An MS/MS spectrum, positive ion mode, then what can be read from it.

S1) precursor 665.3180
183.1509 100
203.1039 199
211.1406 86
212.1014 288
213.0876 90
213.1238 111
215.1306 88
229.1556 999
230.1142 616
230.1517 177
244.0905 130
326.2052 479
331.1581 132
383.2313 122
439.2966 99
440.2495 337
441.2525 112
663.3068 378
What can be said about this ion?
Unknown. Elutes at 3.8 min.

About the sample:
Acquired on: maXis
Run details: treatment: Tyrosocholic acid; setting: bioreactor; time: 0 h
Dataset: Bile Acid Bioreactor Samples
